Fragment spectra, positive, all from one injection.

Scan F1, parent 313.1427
69.0704:2 157.1012:2 171.0801:25[C12H11O+] 199.0748:10[C13H11O2+] 251.1425:2 254.1297:5 267.1373:8[C18H19O2+ (loss of CH2O2)] 269.1229:2 269.1529:100[C18H21O2+ (loss of CO2)] 271.0959:19[C16H15O4+ (loss of C3H6)] 285.1484:3 313.1426:50[precursor]
ID: Likely formula C19H20O4 ([M+H]+, ion C19H21O4+).
Ranked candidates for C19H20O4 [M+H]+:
- CC1COc2c1c(=O)oc(=O)c1c3c(ccc21)C(C)(C)CCC3 27%
- not listed 73%

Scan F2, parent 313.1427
69.0700:2 83.0491:1 143.0848:2 157.1008:2 169.0651:2 171.0801:27[C12H11O+] 185.0958:1 197.0592:2 199.0748:11[C13H11O2+] 208.1238:2 223.1476:2 239.1058:2 251.1419:1 254.1298:5 256.0724:2 267.1373:8[C18H19O2+ (loss of CH2O2)] 269.1529:100[C18H21O2+ (loss of CO2)] 271.0958:20[C16H15O4+ (loss of C3H6)] 285.1480:2 313.1427:44[precursor]
ID: Likely formula C19H20O4 ([M+H]+, ion C19H21O4+).
Ranked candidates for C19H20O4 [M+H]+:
- CC1COc2c1c(=O)oc(=O)c1c3c(ccc21)C(C)(C)CCC3 27%
- not listed 73%

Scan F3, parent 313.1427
92.0275:2 157.1008:2 169.0649:2 171.0806:27[C12H11O+] 197.0598:2 199.0759:10[C13H11O2+] 208.1246:2 223.1487:2 251.1442:2 254.1311:4 256.0723:2 267.1387:7[C18H19O2+ (loss of CH2O2)] 269.1540:100[C18H21O2+ (loss of CO2)] 271.0971:18[C16H15O4+ (loss of C3H6)] 285.1495:3 313.1438:53[precursor]
ID: Likely formula C19H20O4 ([M+H]+, ion C19H21O4+).
Ranked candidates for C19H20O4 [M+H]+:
- CC1COc2c1c(=O)oc(=O)c1c3c(ccc21)C(C)(C)CCC3 27%
- not listed 73%

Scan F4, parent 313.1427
92.0291:2 171.0807:29[C12H11O+] 199.0755:9[C13H11O2+] 223.1483:2 254.1303:5 256.0744:2 267.1382:8[C18H19O2+ (loss of CH2O2)] 269.1539:100[C18H21O2+ (loss of CO2)] 271.0968:22[C16H15O4+ (loss of C3H6)] 285.1491:2 313.1438:45[precursor]
ID: Likely formula C19H20O4 ([M+H]+, ion C19H21O4+).
Ranked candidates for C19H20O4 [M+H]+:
- CC1COc2c1c(=O)oc(=O)c1c3c(ccc21)C(C)(C)CCC3 27%
- not listed 73%

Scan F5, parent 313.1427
171.0808:28[C12H11O+] 199.0760:9[C13H11O2+] 267.1382:8[C18H19O2+ (loss of CH2O2)] 269.1540:100[C18H21O2+ (loss of CO2)] 271.0966:18[C16H15O4+ (loss of C3H6)] 313.1437:56[precursor]
ID: Likely formula C19H20O4 ([M+H]+, ion C19H21O4+).
Ranked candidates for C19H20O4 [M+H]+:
- CC1COc2c1c(=O)oc(=O)c1c3c(ccc21)C(C)(C)CCC3 27%
- not listed 73%

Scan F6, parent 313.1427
171.0805:25[C12H11O+] 199.0757:12[C13H11O2+] 267.1372:9[C18H19O2+ (loss of CH2O2)] 269.1537:100[C18H21O2+ (loss of CO2)] 271.0975:22 313.1432:43[precursor]
ID: Likely formula C19H20O4 ([M+H]+, ion C19H21O4+).
Ranked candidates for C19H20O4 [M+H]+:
- CC1COc2c1c(=O)oc(=O)c1c3c(ccc21)C(C)(C)CCC3 27%
- not listed 73%

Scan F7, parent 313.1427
79.0217:28 92.0287:22 171.0804:33[C12H11O+] 269.1535:100[C18H21O2+ (loss of CO2)] 271.0972:23[C16H15O4+ (loss of C3H6)] 313.1423:78[precursor]
ID: Likely formula C19H20O4 ([M+H]+, ion C19H21O4+). A better scan would help confirm this.
Ranked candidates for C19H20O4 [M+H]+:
- CC1COc2c1c(=O)oc(=O)c1c3c(ccc21)C(C)(C)CCC3 40%
- not listed 60%

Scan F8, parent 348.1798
226.0800:2 263.0674:3 269.1528:2 313.1427:100[C19H21O4+ (loss of H2O + NH3)] 314.1458:21 315.1486:3 331.1532:6[C19H23O5+ (loss of NH3)] 332.1565:1 348.1797:11[precursor]
ID: Ion formula probably C19H26NO5+.

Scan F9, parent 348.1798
92.0284:1 171.0800:9[C12H11O+] 199.0748:4[C13H11O2+] 223.1477:1 254.1300:2 267.1375:3 269.1530:81[C18H21O2+ (loss of CH5NO3)] 271.0957:9[C16H15O4+ (loss of C3H11NO)] 285.1483:1 313.1427:100[C19H21O4+ (loss of H2O + NH3)]
ID: Likely formula C19H22O5 ([M+NH4]+, ion C19H26NO5+).
Ranked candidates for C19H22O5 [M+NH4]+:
- CC1COC2(O)c3ccc4c(c3C(=O)OC(=O)C12)CCCC4(C)C 12%
- CC(C)C(=Cc1ccc2c(c1C(=O)O)C(=O)CCC2(C)C)C(=O)O 4%
- not listed 84%

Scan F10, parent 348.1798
171.0800:11[C12H11O+] 199.0750:5[C13H11O2+] 254.1288:2 267.1372:4 269.1530:86[C18H21O2+ (loss of CH5NO3)] 271.0959:11[C16H15O4+ (loss of C3H11NO)] 285.1483:2 313.1427:100[C19H21O4+ (loss of H2O + NH3)]
ID: Likely formula C19H22O5 ([M+NH4]+, ion C19H26NO5+).
Ranked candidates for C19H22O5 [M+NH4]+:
- CC1COC2(O)c3ccc4c(c3C(=O)OC(=O)C12)CCCC4(C)C 12%
- CC(C)C(=Cc1ccc2c(c1C(=O)O)C(=O)CCC2(C)C)C(=O)O 4%
- not listed 84%

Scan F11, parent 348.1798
92.0249:1 171.0800:10[C12H11O+] 199.0752:4[C13H11O2+] 254.1295:1 267.1377:3 269.1530:85[C18H21O2+ (loss of CH5NO3)] 271.0957:10[C16H15O4+ (loss of C3H11NO)] 285.1477:1 313.1426:100[C19H21O4+ (loss of H2O + NH3)]
ID: Likely formula C19H22O5 ([M+NH4]+, ion C19H26NO5+).
Ranked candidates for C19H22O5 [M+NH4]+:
- CC1COC2(O)c3ccc4c(c3C(=O)OC(=O)C12)CCCC4(C)C 12%
- CC(C)C(=Cc1ccc2c(c1C(=O)O)C(=O)CCC2(C)C)C(=O)O 4%
- not listed 84%

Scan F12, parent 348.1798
171.0800:8[C12H11O+] 199.0750:4 254.1297:2 267.1372:3 269.1530:73[C18H21O2+ (loss of CH5NO3)] 271.0957:8[C16H15O4+ (loss of C3H11NO)] 285.1475:2 313.1427:100[C19H21O4+ (loss of H2O + NH3)]
ID: Likely formula C19H22O5 ([M+NH4]+, ion C19H26NO5+).
Ranked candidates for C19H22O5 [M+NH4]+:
- CC1COC2(O)c3ccc4c(c3C(=O)OC(=O)C12)CCCC4(C)C 12%
- CC(C)C(=Cc1ccc2c(c1C(=O)O)C(=O)CCC2(C)C)C(=O)O 4%
- not listed 84%

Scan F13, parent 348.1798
79.0213:1 92.0275:2 171.0803:7[C12H11O+] 199.0748:4 233.1166:1 254.1299:2 267.1379:3 269.1530:77[C18H21O2+ (loss of CH5NO3)] 271.0957:9[C16H15O4+ (loss of C3H11NO)] 298.0874:1 313.1427:100[C19H21O4+ (loss of H2O + NH3)]
ID: Likely formula C19H22O5 ([M+NH4]+, ion C19H26NO5+).
Ranked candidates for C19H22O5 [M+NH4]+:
- CC1COC2(O)c3ccc4c(c3C(=O)OC(=O)C12)CCCC4(C)C 12%
- CC(C)C(=Cc1ccc2c(c1C(=O)O)C(=O)CCC2(C)C)C(=O)O 4%
- not listed 84%

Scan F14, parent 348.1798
171.0809:9[C12H11O+] 269.1539:73[C18H21O2+ (loss of CH5NO3)] 271.0971:8[C16H15O4+ (loss of C3H11NO)] 313.1439:100[C19H21O4+ (loss of H2O + NH3)]
ID: Likely formula C19H22O5 ([M+NH4]+, ion C19H26NO5+).
Ranked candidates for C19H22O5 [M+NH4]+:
- CC1COC2(O)c3ccc4c(c3C(=O)OC(=O)C12)CCCC4(C)C 12%
- CC(C)C(=Cc1ccc2c(c1C(=O)O)C(=O)CCC2(C)C)C(=O)O 4%
- not listed 84%

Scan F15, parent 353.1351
92.0280:4 291.1349:37[C18H20NaO2+ (loss of CH2O3)] 335.1246:29[C19H20NaO4+ (loss of H2O)] 353.1351:100[precursor]
ID: Ion formula probably C19H22NaO5+. This ion alone may not settle the call.

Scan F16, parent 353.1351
92.0282:3 291.1348:37[C18H20NaO2+ (loss of CH2O3)] 335.1245:31[C19H20NaO4+ (loss of H2O)] 353.1351:100[precursor]
ID: Ion formula probably C19H22NaO5+. This ion alone may not settle the call.

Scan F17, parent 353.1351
291.1347:40[C18H20NaO2+ (loss of CH2O3)] 335.1247:36[C19H20NaO4+ (loss of H2O)] 353.1352:100[precursor]
ID: Ion formula probably C19H22NaO5+. This ion alone may not settle the call.

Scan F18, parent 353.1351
92.0268:6 291.1347:32[C18H20NaO2+ (loss of CH2O3)] 335.1251:28[C19H20NaO4+ (loss of H2O)] 353.1349:100[precursor]
ID: Ion formula probably C19H22NaO5+. This ion alone may not settle the call.

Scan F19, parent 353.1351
92.0275:9 291.1361:37[C18H20NaO2+ (loss of CH2O3)] 335.1255:30[C19H20NaO4+ (loss of H2O)] 353.1359:100[precursor]
ID: Ion formula probably C19H22NaO5+. This ion alone may not settle the call.

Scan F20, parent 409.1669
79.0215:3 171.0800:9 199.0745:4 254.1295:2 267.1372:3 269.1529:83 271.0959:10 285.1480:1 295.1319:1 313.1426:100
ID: Formula candidates: C21H29O6S+ 0.08.

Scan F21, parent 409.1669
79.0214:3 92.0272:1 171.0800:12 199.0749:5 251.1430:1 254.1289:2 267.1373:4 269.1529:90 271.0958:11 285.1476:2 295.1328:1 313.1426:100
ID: By mass alone: 171.0800 C12H11O+. Formula candidates: C21H29O6S+ 0.08.

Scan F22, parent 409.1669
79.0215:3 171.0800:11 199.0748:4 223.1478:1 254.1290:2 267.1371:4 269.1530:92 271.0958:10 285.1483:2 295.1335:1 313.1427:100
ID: By mass alone: 171.0800 C12H11O+. Formula candidates: C21H29O6S+ 0.34.
